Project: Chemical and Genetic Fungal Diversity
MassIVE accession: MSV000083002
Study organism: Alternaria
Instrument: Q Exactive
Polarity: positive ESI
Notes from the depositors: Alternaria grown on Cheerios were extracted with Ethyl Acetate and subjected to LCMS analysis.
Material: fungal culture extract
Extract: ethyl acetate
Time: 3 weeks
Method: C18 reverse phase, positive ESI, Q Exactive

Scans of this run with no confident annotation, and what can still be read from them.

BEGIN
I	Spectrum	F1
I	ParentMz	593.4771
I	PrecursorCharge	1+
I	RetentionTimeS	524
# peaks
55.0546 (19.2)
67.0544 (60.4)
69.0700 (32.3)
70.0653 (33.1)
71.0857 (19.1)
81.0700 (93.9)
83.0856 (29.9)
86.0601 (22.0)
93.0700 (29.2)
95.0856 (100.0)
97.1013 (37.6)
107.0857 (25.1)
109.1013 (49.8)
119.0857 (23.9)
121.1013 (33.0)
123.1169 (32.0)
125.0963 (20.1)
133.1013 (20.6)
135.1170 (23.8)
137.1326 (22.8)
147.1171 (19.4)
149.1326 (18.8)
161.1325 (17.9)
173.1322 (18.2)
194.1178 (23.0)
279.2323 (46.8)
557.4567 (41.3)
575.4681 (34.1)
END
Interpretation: Precursor loses 2 H2O to 557.4567. By mass alone: 173.1322 C13H17+, 161.1325 C12H17+, 149.1326 C11H17+, 147.1171 C11H15+, 137.1326 C10H17+, 135.1170 C10H15+, 133.1013 C10H13+, 125.0963 C8H13O+, 123.1169 C9H15+, 121.1013 C9H13+, 119.0857 C9H11+, 109.1013 C8H13+, 107.0857 C8H11+, 97.1013 C7H13+, 95.0856 C7H11+, 93.0700 C7H9+, 86.0601 C4H8NO+, 83.0856 C6H11+, 81.0700 C6H9+, 71.0857 C5H11+, 70.0653 C4H8N+, 69.0700 C5H9+, 67.0544 C5H7+, 55.0546 C4H7+.

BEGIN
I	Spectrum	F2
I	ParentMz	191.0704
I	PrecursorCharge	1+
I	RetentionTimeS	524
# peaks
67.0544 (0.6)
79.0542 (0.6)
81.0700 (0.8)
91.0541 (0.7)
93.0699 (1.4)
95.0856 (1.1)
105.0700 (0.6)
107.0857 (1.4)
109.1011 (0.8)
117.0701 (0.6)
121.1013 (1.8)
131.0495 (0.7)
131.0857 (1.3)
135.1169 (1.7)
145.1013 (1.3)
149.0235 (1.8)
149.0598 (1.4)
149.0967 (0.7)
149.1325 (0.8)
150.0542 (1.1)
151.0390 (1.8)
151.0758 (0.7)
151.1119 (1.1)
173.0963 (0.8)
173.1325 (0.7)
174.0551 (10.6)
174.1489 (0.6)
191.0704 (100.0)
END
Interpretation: Probably not a sample metabolite as such: calcium adduct ion, CaC5H15N2O3+. Confidence 0.57.

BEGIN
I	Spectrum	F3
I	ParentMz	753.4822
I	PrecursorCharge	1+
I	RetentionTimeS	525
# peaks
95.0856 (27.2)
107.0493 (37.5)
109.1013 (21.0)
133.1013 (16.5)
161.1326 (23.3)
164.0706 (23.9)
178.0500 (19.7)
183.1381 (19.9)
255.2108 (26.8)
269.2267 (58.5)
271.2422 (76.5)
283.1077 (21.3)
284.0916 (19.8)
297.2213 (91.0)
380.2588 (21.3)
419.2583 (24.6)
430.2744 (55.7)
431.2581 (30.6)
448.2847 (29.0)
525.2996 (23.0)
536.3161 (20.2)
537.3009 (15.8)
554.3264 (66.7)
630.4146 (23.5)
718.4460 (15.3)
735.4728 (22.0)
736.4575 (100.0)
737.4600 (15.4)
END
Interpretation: Candidate ion formulas, none certain: C47H65N2O6+ 0.23. Precursor loses NH3 to 736.4575, H2O to 735.4728, H2O + NH3 to 718.4460. By mass alone: 161.1326 C12H17+, 133.1013 C10H13+, 109.1013 C8H13+, 107.0493 C7H7O+, 95.0856 C7H11+.

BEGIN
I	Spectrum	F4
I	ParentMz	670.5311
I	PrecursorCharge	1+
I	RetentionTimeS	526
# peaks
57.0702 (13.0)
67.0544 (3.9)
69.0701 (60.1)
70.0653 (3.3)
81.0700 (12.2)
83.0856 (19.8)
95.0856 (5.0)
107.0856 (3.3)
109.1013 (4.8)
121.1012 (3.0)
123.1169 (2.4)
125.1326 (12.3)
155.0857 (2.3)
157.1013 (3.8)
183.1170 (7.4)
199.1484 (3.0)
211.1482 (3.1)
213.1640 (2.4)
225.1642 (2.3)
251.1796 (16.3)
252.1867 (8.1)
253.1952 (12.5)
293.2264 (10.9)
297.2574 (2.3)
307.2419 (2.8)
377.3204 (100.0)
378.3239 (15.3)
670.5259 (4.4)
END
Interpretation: Candidate ion formulas, none certain: C44H68N3O2+ 0.33. By mass alone: 125.1326 C9H17+, 95.0856 C7H11+, 83.0856 C6H11+, 81.0700 C6H9+, 69.0701 C5H9+, 57.0702 C4H9+.

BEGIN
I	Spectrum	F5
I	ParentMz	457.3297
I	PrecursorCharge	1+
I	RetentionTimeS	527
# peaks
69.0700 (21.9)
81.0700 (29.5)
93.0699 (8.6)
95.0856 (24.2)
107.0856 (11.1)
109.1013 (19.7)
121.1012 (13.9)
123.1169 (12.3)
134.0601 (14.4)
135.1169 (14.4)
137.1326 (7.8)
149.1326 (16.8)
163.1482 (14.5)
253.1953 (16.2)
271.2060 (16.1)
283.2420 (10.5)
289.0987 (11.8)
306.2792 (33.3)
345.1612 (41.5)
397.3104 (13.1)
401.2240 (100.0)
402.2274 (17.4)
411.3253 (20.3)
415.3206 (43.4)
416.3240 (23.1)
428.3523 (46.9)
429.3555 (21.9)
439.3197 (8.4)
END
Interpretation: Tentative composition C29H45O4+.

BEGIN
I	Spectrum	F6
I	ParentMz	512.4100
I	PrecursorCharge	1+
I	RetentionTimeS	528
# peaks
67.0544 (6.5) = C5H7+
68.0496 (7.3) = C4H6N+
69.0700 (3.5)
70.0653 (31.9) = C4H8N+
79.0543 (2.8)
81.0700 (17.3) = C6H9+
93.0700 (4.2) = C7H9+
95.0856 (18.0) = C7H11+
96.0444 (41.2) = C5H6NO+
105.0700 (5.4) = C8H9+
107.0856 (8.6) = C8H11+
109.1013 (20.9) = C8H13+
121.1013 (3.8)
123.1169 (2.2)
126.0915 (3.2)
135.1168 (2.9)
137.1327 (11.0) = C10H17+
147.1169 (13.6) = C11H15+
149.1326 (2.0)
152.1072 (3.4)
165.1275 (6.5) = C11H17O+
178.1592 (2.5)
234.1854 (100.0) = C15H24NO+
235.1888 (7.1)
252.1960 (29.1) = C15H26NO2+
253.1990 (1.8)
261.2215 (5.6) = C18H29O+
512.4133 (2.3) = precursor
END
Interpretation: Tentative composition C33H54NO3+. Confidence 0.63.

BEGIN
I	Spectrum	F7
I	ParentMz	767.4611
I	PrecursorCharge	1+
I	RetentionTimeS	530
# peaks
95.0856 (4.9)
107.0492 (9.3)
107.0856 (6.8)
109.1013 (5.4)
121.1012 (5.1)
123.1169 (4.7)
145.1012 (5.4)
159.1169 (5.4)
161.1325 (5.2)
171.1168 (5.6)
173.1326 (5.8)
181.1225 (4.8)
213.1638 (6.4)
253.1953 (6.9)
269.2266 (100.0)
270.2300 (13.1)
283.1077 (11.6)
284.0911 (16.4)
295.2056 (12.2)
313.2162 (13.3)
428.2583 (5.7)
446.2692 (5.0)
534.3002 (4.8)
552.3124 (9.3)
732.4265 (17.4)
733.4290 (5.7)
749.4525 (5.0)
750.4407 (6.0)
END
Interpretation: By mass alone: 173.1326 C13H17+, 171.1168 C13H15+, 161.1325 C12H17+, 159.1169 C12H15+, 145.1012 C11H13+, 121.1012 C9H13+, 109.1013 C8H13+, 107.0856 C8H11+, 107.0492 C7H7O+.

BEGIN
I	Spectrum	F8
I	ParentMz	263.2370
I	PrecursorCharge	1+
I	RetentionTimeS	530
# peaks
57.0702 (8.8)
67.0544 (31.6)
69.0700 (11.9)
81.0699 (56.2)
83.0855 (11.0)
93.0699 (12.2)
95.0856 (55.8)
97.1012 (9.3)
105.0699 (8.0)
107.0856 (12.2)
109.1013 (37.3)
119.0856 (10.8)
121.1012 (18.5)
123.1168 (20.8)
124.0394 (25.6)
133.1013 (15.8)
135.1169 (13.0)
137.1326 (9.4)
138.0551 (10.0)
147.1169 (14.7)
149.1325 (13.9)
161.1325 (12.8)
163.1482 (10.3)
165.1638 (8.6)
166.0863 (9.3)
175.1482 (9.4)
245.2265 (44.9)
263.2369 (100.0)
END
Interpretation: Precursor loses H2O to 245.2265. By mass alone: 165.1638 C12H21+, 163.1482 C12H19+, 161.1325 C12H17+, 149.1325 C11H17+, 147.1169 C11H15+, 137.1326 C10H17+, 135.1169 C10H15+, 133.1013 C10H13+, 123.1168 C9H15+, 121.1012 C9H13+, 119.0856 C9H11+, 109.1013 C8H13+, 107.0856 C8H11+, 105.0699 C8H9+, 97.1012 C7H13+, 95.0856 C7H11+, 93.0699 C7H9+, 83.0855 C6H11+, 81.0699 C6H9+, 69.0700 C5H9+, 67.0544 C5H7+, 57.0702 C4H9+.

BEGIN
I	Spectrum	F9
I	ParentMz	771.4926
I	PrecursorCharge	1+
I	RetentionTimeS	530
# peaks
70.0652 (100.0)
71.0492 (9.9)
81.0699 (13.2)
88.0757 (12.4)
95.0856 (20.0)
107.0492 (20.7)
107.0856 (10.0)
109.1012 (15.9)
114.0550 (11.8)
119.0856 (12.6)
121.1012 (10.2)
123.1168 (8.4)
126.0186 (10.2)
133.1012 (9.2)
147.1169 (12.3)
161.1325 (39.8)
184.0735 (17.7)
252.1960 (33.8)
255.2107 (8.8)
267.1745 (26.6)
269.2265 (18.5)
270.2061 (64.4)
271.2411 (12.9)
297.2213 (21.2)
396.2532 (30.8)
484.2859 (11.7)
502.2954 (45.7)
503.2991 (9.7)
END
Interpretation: By mass alone: 161.1325 C12H17+, 147.1169 C11H15+, 133.1012 C10H13+, 126.0186 C5H4NO3+, 123.1168 C9H15+, 121.1012 C9H13+, 119.0856 C9H11+, 114.0550 C5H8NO2+, 109.1012 C8H13+, 107.0856 C8H11+, 107.0492 C7H7O+, 95.0856 C7H11+, 88.0757 C4H10NO+, 81.0699 C6H9+, 71.0492 C4H7O+, 70.0652 C4H8N+.

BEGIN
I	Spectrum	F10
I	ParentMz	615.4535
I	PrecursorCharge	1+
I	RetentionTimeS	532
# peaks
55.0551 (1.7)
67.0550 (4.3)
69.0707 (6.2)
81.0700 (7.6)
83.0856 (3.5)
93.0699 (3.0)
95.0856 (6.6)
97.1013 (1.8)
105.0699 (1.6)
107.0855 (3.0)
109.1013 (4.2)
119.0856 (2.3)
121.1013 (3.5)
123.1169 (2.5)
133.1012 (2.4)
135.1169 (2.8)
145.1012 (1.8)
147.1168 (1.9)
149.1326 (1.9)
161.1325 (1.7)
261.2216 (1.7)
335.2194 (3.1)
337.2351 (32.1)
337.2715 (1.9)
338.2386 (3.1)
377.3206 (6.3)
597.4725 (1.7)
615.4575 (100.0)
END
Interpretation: By mass alone: 161.1325 C12H17+, 149.1326 C11H17+, 147.1168 C11H15+, 145.1012 C11H13+, 135.1169 C10H15+, 133.1012 C10H13+, 123.1169 C9H15+, 121.1013 C9H13+, 119.0856 C9H11+, 109.1013 C8H13+, 107.0855 C8H11+, 105.0699 C8H9+, 97.1013 C7H13+, 95.0856 C7H11+, 93.0699 C7H9+, 83.0856 C6H11+, 81.0700 C6H9+.

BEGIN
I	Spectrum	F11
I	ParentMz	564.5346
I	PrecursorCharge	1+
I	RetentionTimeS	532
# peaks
62.0603 (31.6) = C2H8NO+
67.0543 (2.3)
69.0700 (4.0) = C5H9+
70.0653 (6.3) = C4H8N+
81.0700 (4.3) = C6H9+
83.0855 (2.7)
84.0444 (5.4) = C4H6NO+
86.0601 (3.2)
95.0855 (5.2) = C7H11+
97.1013 (2.4)
109.1013 (2.8)
140.1071 (2.2)
170.1539 (3.2)
184.1698 (10.1) = C11H22NO+
210.1854 (2.5)
252.1960 (2.6)
255.1490 (2.0)
266.2114 (3.8)
282.1700 (2.3)
282.2792 (23.0) = C18H36NO+
283.2871 (2.2)
284.2214 (2.0)
300.2896 (6.2) = C18H38NO2+
308.2948 (100.0) = C20H38NO+
309.3001 (10.5)
326.3053 (29.6) = C20H40NO2+
327.3084 (3.0)
350.3051 (4.0)
END
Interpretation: Likely formula C36H69NO3 ([M+H]+, ion C36H70NO3+). Class: Fatty Acyls. Confidence 0.89.
Chance of each structure for C36H69NO3 [M+H]+: 19% N-hexadecanoyl-N-(2-hydroxyethyl)octadec-9-enamide, CCCCCCCCC=CCCCCCCCC(=O)N(CCO)C(=O)CCCCCCCCCCCCCCC; 10% CCCCCCCCC=CCCCCCCCC(=O)NCCOC(=O)CCCCCCCCCCCCCCC (in silico); 7% CCCCCCCCC=CCCCCCCCC(=O)OCCNC(=O)CCCCCCCCCCCCCCC (in silico); 64% something else

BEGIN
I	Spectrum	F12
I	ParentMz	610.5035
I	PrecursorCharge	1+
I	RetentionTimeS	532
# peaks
55.0546 (16.5) = C4H7+
67.0544 (56.1) = C5H7+
69.0336 (15.5) = C4H5O+
69.0700 (36.0) = C5H9+
71.0856 (19.1) = C5H11+
79.0543 (18.4) = C6H7+
81.0700 (80.8) = C6H9+
83.0856 (32.8) = C6H11+
93.0699 (29.9) = C7H9+
95.0856 (82.2) = C7H11+
97.1012 (26.2) = C7H13+
99.0805 (17.1) = C6H11O+
107.0856 (28.4) = C8H11+
109.1012 (63.5) = C8H13+
119.0856 (19.0) = C9H11+
121.1012 (37.9) = C9H13+
123.1168 (28.9) = C9H15+
133.1013 (20.1) = C10H13+
135.1168 (27.9) = C10H15+
137.1325 (17.2) = C10H17+
139.1119 (18.1) = C9H15O+
147.1169 (19.7) = C11H15+
149.1326 (20.5) = C11H17+
161.1327 (19.2) = C12H17+
173.1172 (19.1) = C9H17O3+
277.2162 (100.0) = C18H29O2+
279.2320 (38.2) = C18H31O2+
295.2267 (61.9) = C18H31O3+
END
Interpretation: Tentative composition C36H68NO6+. This ion alone may not settle the call. Confidence 0.73.

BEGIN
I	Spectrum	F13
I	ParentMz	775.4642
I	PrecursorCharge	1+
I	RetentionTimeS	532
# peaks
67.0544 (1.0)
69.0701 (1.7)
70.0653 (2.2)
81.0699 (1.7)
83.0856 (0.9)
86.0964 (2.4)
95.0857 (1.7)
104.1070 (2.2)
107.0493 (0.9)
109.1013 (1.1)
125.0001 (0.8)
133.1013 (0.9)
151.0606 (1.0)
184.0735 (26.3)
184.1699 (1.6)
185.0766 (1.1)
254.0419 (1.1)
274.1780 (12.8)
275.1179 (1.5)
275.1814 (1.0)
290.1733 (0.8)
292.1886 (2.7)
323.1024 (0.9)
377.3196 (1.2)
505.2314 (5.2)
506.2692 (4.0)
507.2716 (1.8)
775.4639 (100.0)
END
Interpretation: By mass alone: 104.1070 C5H14NO+, 95.0857 C7H11+, 86.0964 C5H12N+, 81.0699 C6H9+, 70.0653 C4H8N+, 69.0701 C5H9+.

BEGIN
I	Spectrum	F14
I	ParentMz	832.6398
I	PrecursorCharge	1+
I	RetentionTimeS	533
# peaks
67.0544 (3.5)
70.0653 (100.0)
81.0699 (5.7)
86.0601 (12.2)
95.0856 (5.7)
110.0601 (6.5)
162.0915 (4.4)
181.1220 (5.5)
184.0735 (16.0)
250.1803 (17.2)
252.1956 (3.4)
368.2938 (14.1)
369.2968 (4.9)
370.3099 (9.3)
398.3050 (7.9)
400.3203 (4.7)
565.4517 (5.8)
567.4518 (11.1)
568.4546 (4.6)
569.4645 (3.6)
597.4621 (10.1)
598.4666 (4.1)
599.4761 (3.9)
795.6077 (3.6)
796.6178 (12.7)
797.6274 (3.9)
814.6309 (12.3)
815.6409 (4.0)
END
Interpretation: Precursor loses H2O to 814.6309, 2 H2O to 796.6178. By mass alone: 110.0601 C6H8NO+, 95.0856 C7H11+, 86.0601 C4H8NO+, 81.0699 C6H9+, 70.0653 C4H8N+.

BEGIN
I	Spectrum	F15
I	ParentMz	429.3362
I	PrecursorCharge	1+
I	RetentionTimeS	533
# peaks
57.0702 (20.2) = C4H9+
69.0700 (100.0) = C5H9+
81.0700 (31.1) = C6H9+
83.0856 (30.2) = C6H11+
93.0700 (8.5) = C7H9+
95.0856 (15.5) = C7H11+
107.0856 (14.2) = C8H11+
109.1013 (12.0) = C8H13+
119.0856 (10.8) = C9H11+
121.1012 (9.6) = C9H13+
125.1325 (15.5) = C9H17+
145.1012 (9.8) = C11H13+
147.1170 (8.6) = C11H15+
161.1326 (13.4) = C12H17+
163.1482 (9.0) = C12H19+
170.1177 (29.3)
177.1274 (22.9) = C12H17O+
182.1178 (22.5)
214.1075 (94.6)
269.1900 (12.2) = C19H25O+ (loss of C9H20O2)
287.2007 (11.6) = C19H27O2+ (loss of C9H18O)
340.2268 (13.0)
358.2377 (14.0)
393.3157 (18.0) = C28H41O+ (loss of 2 H2O)
394.2741 (18.4)
411.3262 (40.3) = C28H43O2+ (loss of H2O)
412.2841 (88.2)
429.3368 (54.6) = precursor
END
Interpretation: Likely formula C28H44O3 ([M+H]+, ion C28H45O3+). Confidence 0.74.
Chance of each structure for C28H44O3 [M+H]+: 9% Ergosterol peroxide, CC(C)C(C)C=CC(C)C1CCC2C1(C)CCC1C23C=CC2(CC(O)CCC12C)OO3; 6% 3beta,5alpha-dihydroxyergosta-7,22-dien-6-one, CC(C)C(C)C=CC(C)C1CCC2C3=CC(=O)C4(O)CC(O)CCC4(C)C3CCC21C; 85% something else
